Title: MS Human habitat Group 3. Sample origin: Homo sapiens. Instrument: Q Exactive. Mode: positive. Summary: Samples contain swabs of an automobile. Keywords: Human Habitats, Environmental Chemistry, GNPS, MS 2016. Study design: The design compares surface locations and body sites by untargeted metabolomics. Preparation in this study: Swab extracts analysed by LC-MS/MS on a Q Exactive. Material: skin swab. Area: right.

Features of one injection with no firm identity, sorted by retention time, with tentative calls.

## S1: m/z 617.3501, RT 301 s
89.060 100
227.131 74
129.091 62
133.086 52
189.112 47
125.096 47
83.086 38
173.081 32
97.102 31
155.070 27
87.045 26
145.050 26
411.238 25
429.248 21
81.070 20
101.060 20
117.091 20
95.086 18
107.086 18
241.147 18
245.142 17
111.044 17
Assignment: Tentative composition C31H53O12+. Another ion of the same compound would help confirm this.
Fragment ions: 429.248 C22H37O8+; 411.238 C22H35O7+; 189.112 C9H17O4+; 173.081 C8H13O4+; 155.070 C8H11O3+; 145.050 C6H9O4+; 129.091 C7H13O2+; 125.096 C8H13O+; 117.091 C6H13O2+; 111.044 C6H7O2+; 107.086 C8H11+; 101.060 C5H9O2+; 97.102 C7H13+; 95.086 C7H11+; 89.060 C4H9O2+; 87.045 C4H7O2+; 83.086 C6H11+; 81.070 C6H9+

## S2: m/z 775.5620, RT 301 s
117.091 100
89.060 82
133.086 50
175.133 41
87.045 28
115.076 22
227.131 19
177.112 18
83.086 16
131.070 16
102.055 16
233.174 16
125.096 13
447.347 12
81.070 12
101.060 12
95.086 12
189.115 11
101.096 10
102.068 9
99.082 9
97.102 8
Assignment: Fragments with one fitting formula: 117.091 C6H13O2+, 115.076 C6H11O2+, 102.055 C4H8NO2+, 101.096 C6H13O+, 101.060 C5H9O2+, 97.102 C7H13+, 95.086 C7H11+, 89.060 C4H9O2+, 87.045 C4H7O2+, 83.086 C6H11+, 81.070 C6H9+. Often a marker: 89.060 (polyethylene glycol unit); isomers are possible. No confident formula. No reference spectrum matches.

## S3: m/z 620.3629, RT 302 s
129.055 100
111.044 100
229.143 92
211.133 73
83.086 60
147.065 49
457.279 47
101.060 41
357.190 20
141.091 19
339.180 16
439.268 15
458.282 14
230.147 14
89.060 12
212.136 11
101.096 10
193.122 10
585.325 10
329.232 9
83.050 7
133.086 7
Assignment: Ion C30H54NO12+, likely [M+NH4]+ of C30H50O12; structure open.
Fragment ions: 585.325 C30H49O11+ (loss of H2O + NH3); 457.279 C24H41O8+; 439.268 C24H39O7+; 357.190 C18H29O7+; 339.180 C18H27O6+; 329.232 C18H33O5+; 229.143 C12H21O4+; 211.133 C12H19O3+; 193.122 C12H17O2+; 147.065 C6H11O4+; 141.091 C8H13O2+; 129.055 C6H9O3+; 111.044 C6H7O2+; 101.096 C6H13O+; 101.060 C5H9O2+; 89.060 C4H9O2+; 83.086 C6H11+; 83.050 C5H7O+
Possible structures for C30H50O12 [M+NH4]+ (probability): O=C(O)CCCCC(=O)OCCCCCCOC(=O)CCCCC(=O)OCCCCCCOC(=O)CCCCC(=O)O (in silico) (0.21); none of these (0.79)

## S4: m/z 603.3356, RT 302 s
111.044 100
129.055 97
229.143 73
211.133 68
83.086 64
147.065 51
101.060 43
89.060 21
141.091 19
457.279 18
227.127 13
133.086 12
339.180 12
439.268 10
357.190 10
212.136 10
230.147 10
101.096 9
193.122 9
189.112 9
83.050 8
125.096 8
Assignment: Tentative composition C30H51O12+. Another ion of the same compound would help confirm this.
Fragment ions: 457.279 C24H41O8+; 439.268 C24H39O7+; 357.190 C18H29O7+; 339.180 C18H27O6+; 229.143 C12H21O4+; 227.127 C12H19O4+; 211.133 C12H19O3+; 193.122 C12H17O2+; 189.112 C9H17O4+; 147.065 C6H11O4+; 141.091 C8H13O2+; 129.055 C6H9O3+; 125.096 C8H13O+; 111.044 C6H7O2+; 101.096 C6H13O+; 101.060 C5H9O2+; 89.060 C4H9O2+; 83.086 C6H11+; 83.050 C5H7O+

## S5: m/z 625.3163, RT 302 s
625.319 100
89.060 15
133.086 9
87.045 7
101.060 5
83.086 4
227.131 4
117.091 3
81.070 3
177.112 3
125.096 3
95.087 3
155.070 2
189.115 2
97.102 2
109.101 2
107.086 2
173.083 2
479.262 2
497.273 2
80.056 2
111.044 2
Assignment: Ion C30H50NaO12+, likely [M+Na]+ of C30H50O12; structure open. Another ion of the same compound would help confirm this.
Fragment ions: 625.319 precursor; 479.262 C24H40NaO8+; 155.070 C8H11O3+; 125.096 C8H13O+; 117.091 C6H13O2+; 111.044 C6H7O2+; 109.101 C8H13+; 107.086 C8H11+; 101.060 C5H9O2+; 97.102 C7H13+; 89.060 C4H9O2+; 87.045 C4H7O2+; 83.086 C6H11+; 81.070 C6H9+

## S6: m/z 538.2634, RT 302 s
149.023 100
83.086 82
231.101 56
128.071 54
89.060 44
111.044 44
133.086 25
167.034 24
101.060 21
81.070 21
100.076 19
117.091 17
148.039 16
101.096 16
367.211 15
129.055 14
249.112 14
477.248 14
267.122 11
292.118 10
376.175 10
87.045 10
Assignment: Formula candidates: C27H40NO10+ (score 0.88, explains 97%). Assuming C27H40NO10+: fragment formulas: 477.248 C26H37O8+, 376.175 C20H26NO6+, 367.211 C20H31O6+, 292.118 C15H18NO5+, 249.112 C14H17O4+, 231.101 C14H15O3+, 167.034 C8H7O4+, 149.023 C8H5O3+, 148.039 C8H6NO2+, 129.055 C6H9O3+, 128.071 C6H10NO2+, 117.091 C6H13O2+, 111.044 C6H7O2+, 101.096 C6H13O+, 101.060 C5H9O2+, 100.076 C5H10NO+, 89.060 C4H9O2+, 87.045 C4H7O2+, 83.086 C6H11+, 81.070 C6H9+. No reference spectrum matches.

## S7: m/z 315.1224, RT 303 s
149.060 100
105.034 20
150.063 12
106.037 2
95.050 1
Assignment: Tentatively Diethylene glycol dibenzoate, O=C(OCCOCCOC(=O)c1ccccc1)c1ccccc1 (C18H18O5, [M+H]+).
Fragment ions: 149.060 C9H9O2+; 105.034 C7H5O+
Possible structures for C18H18O5 [M+H]+ (probability): Diethylene glycol dibenzoate, O=C(OCCOCCOC(=O)c1ccccc1)c1ccccc1 (0.54); none of these (0.46)

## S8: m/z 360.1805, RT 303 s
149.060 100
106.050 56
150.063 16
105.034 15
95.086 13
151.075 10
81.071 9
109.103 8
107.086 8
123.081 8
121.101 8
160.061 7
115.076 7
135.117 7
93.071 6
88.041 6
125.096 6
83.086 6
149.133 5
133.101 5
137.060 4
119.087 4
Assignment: The ion is C20H26NO5+. This scan alone may not settle the call.
Fragment ions: 160.061 C6H10NO4+; 151.075 C9H11O2+; 149.133 C11H17+; 149.060 C9H9O2+; 137.060 C8H9O2+; 135.117 C10H15+; 125.096 C8H13O+; 123.081 C8H11O+; 121.101 C9H13+; 115.076 C6H11O2+; 107.086 C8H11+; 105.034 C7H5O+; 95.086 C7H11+; 83.086 C6H11+; 81.071 C6H9+

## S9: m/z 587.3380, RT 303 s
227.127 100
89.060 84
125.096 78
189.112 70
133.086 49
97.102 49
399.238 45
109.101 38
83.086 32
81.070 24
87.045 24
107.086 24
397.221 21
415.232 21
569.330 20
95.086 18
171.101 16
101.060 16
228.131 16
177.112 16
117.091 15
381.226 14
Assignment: Mass differences fit H2O to 569.330. Fragments with one fitting formula: 117.091 C6H13O2+, 109.101 C8H13+, 107.086 C8H11+, 101.060 C5H9O2+, 97.102 C7H13+, 95.086 C7H11+, 89.060 C4H9O2+, 87.045 C4H7O2+, 83.086 C6H11+, 81.070 C6H9+. Often a marker: 89.060 (polyethylene glycol unit); isomers are possible. No confident formula. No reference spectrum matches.

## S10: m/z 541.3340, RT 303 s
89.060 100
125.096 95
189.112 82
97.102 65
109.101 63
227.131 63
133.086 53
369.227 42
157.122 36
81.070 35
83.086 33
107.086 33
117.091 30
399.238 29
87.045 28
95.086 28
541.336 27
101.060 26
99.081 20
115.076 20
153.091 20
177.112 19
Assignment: Fragments with one fitting formula: 125.096 C8H13O+, 117.091 C6H13O2+, 115.076 C6H11O2+, 109.101 C8H13+, 107.086 C8H11+, 101.060 C5H9O2+, 99.081 C6H11O+, 97.102 C7H13+, 95.086 C7H11+, 89.060 C4H9O2+, 87.045 C4H7O2+, 83.086 C6H11+, 81.070 C6H9+. Often a marker: 89.060 (polyethylene glycol unit); isomers are possible. Formula candidates: C27H50NaO9+ (score 0.15, explains 94%); C29H49O9+ (score 0.14, explains 94%); C24H49N2O11+ (score 0.14, explains 95%). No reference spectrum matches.

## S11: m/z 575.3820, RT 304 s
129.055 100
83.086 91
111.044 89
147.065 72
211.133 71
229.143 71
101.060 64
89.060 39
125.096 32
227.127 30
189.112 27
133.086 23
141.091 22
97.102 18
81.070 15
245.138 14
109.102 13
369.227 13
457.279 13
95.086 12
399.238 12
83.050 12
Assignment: Fragments with one fitting formula: 111.044 C6H7O2+, 109.102 C8H13+, 101.060 C5H9O2+, 97.102 C7H13+, 95.086 C7H11+, 89.060 C4H9O2+, 83.086 C6H11+, 83.050 C5H7O+, 81.070 C6H9+. Often a marker: 89.060 (polyethylene glycol unit); isomers are possible. No confident formula. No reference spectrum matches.

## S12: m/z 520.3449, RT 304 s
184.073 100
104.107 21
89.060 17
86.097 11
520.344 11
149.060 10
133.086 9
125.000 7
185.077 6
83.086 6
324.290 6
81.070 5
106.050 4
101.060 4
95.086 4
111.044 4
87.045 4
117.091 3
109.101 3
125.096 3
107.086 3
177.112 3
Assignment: Fragments with one fitting formula: 104.107 C5H14NO+, 89.060 C4H9O2+, 86.097 C5H12N+, 83.086 C6H11+. Often a marker: 104.107 (choline), 89.060 (polyethylene glycol unit); isomers are possible. No confident formula. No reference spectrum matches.

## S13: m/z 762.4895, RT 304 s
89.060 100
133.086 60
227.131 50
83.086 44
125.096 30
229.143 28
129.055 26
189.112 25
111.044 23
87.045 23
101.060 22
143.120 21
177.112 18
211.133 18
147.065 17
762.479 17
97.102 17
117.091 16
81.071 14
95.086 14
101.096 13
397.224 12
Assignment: Fragments with one fitting formula: 117.091 C6H13O2+, 111.044 C6H7O2+, 101.096 C6H13O+, 101.060 C5H9O2+, 97.102 C7H13+, 95.086 C7H11+, 89.060 C4H9O2+, 87.045 C4H7O2+, 83.086 C6H11+. Often a marker: 89.060 (polyethylene glycol unit); isomers are possible. No confident formula. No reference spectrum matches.

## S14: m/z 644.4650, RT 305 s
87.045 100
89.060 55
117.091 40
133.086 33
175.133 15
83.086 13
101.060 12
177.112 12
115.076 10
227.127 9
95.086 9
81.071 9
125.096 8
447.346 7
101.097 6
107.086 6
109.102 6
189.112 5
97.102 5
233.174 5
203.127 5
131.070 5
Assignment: Formula candidates: C35H67NO7P+ (score 0.70, explains 96%). The first would be C35H66NO7P as [M+H]+. Assuming C35H67NO7P+: fragments: 447.346 C28H47O4+, 233.174 C12H25O4+, 203.127 C10H19O4+, 189.112 C9H17O4+, 175.133 C9H19O3+, 131.070 C6H11O3+, 125.096 C8H13O+, 117.091 C6H13O2+, 115.076 C6H11O2+, 109.102 C8H13+, 107.086 C8H11+, 101.097 C6H13O+, 101.060 C5H9O2+, 97.102 C7H13+, 95.086 C7H11+, 87.045 C4H7O2+, 83.086 C6H11+, 81.071 C6H9+. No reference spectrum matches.

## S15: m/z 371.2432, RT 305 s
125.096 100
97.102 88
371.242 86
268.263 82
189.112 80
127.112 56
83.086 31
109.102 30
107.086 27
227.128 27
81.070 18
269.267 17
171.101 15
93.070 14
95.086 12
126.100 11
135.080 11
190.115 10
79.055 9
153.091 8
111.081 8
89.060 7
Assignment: Ion C20H35O6+, likely [M+H]+ of C20H34O6; structure open.
Fragment ions: 371.242 precursor; 227.128 C12H19O4+; 189.112 C9H17O4+; 171.101 C9H15O3+; 153.091 C9H13O2+; 135.080 C9H11O+; 127.112 C8H15O+; 125.096 C8H13O+; 111.081 C7H11O+; 109.102 C8H13+; 107.086 C8H11+; 97.102 C7H13+; 95.086 C7H11+; 93.070 C7H9+; 89.060 C4H9O2+; 83.086 C6H11+; 81.070 C6H9+; 79.055 C6H7+

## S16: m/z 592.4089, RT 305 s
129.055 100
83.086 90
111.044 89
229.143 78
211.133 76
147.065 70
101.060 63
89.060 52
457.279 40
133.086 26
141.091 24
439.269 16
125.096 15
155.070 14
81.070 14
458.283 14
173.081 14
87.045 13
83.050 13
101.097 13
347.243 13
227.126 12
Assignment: Fragments with one fitting formula: 125.096 C8H13O+, 111.044 C6H7O2+, 101.097 C6H13O+, 101.060 C5H9O2+, 89.060 C4H9O2+, 87.045 C4H7O2+, 83.086 C6H11+, 83.050 C5H7O+, 81.070 C6H9+. Often a marker: 89.060 (polyethylene glycol unit); isomers are possible. No confident formula. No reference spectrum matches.

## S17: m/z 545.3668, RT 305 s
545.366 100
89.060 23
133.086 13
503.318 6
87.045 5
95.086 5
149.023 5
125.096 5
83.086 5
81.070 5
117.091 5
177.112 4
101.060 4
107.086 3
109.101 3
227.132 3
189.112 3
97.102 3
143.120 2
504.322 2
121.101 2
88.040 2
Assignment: Ion C27H54NaO9+, likely [M+Na]+ of C27H54O9; structure open. Another ion of the same compound would help confirm this.
Fragment ions: 545.366 precursor; 503.318 C24H48NaO9+ (loss of C3H6); 189.112 C9H17O4+; 149.023 C8H5O3+; 125.096 C8H13O+; 121.101 C9H13+; 117.091 C6H13O2+; 109.101 C8H13+; 107.086 C8H11+; 101.060 C5H9O2+; 97.102 C7H13+; 95.086 C7H11+; 89.060 C4H9O2+; 87.045 C4H7O2+; 83.086 C6H11+; 81.070 C6H9+

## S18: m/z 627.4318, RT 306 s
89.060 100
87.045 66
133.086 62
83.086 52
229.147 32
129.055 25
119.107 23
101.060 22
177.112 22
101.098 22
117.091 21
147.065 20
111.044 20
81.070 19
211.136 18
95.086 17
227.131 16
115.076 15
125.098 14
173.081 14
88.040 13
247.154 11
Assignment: Fragments with one fitting formula: 119.107 C6H15O2+, 117.091 C6H13O2+, 115.076 C6H11O2+, 111.044 C6H7O2+, 101.060 C5H9O2+, 95.086 C7H11+, 89.060 C4H9O2+, 88.040 C3H6NO2+, 87.045 C4H7O2+, 83.086 C6H11+, 81.070 C6H9+. Often a marker: 89.060 (polyethylene glycol unit); isomers are possible. Formula candidates: C32H59N4O8+ (score 0.11, explains 92%). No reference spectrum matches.

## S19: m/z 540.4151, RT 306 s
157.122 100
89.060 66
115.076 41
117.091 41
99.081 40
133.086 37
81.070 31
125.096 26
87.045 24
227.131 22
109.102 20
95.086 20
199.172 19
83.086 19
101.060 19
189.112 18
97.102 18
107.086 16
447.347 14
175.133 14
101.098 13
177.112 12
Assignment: Fragments with one fitting formula: 117.091 C6H13O2+, 115.076 C6H11O2+, 109.102 C8H13+, 107.086 C8H11+, 101.060 C5H9O2+, 99.081 C6H11O+, 97.102 C7H13+, 95.086 C7H11+, 89.060 C4H9O2+, 87.045 C4H7O2+, 83.086 C6H11+, 81.070 C6H9+. Often a marker: 89.060 (polyethylene glycol unit); isomers are possible. No confident formula. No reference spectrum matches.

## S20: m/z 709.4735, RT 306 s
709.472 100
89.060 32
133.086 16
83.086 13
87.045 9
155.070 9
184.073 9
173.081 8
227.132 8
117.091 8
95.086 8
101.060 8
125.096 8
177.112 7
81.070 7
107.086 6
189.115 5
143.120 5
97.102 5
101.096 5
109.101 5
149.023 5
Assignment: Ion C34H70NaO13+, likely [M+Na]+ of C34H70O13; structure open. Class: Organooxygen compounds. Another ion of the same compound would help confirm this.
Fragment ions: 709.472 precursor; 184.073 C9H12O4+•; 173.081 C8H13O4+; 155.070 C8H11O3+; 149.023 C8H5O3+; 125.096 C8H13O+; 117.091 C6H13O2+; 109.101 C8H13+; 107.086 C8H11+; 101.096 C6H13O+; 101.060 C5H9O2+; 97.102 C7H13+; 95.086 C7H11+; 89.060 C4H9O2+; 87.045 C4H7O2+; 83.086 C6H11+; 81.070 C6H9+

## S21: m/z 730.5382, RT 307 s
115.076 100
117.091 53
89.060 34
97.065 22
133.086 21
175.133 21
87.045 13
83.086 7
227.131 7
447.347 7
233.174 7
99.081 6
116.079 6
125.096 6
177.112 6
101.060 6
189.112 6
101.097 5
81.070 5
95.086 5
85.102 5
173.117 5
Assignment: Formula candidates: C40H77NO8P+ (score 0.71, explains 97%). The first would be C40H76NO8P as [M+H]+. Assuming C40H77NO8P+: assigned ions: 447.347 C28H47O4+, 233.174 C12H25O4+, 189.112 C9H17O4+, 175.133 C9H19O3+, 173.117 C9H17O3+, 125.096 C8H13O+, 117.091 C6H13O2+, 115.076 C6H11O2+, 101.097 C6H13O+, 101.060 C5H9O2+, 99.081 C6H11O+, 97.065 C6H9O+, 95.086 C7H11+, 87.045 C4H7O2+, 85.102 C6H13+, 83.086 C6H11+, 81.070 C6H9+. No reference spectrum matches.

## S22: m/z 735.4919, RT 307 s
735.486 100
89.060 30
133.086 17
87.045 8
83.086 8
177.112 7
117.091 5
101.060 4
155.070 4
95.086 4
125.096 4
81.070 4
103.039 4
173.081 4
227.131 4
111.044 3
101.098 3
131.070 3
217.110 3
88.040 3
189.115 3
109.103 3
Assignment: Fragments with one fitting formula: 117.091 C6H13O2+, 111.044 C6H7O2+, 103.039 C4H7O3+, 101.060 C5H9O2+, 95.086 C7H11+, 89.060 C4H9O2+, 88.040 C3H6NO2+, 87.045 C4H7O2+, 83.086 C6H11+, 81.070 C6H9+. Often a marker: 89.060 (polyethylene glycol unit); isomers are possible. No confident formula. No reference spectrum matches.
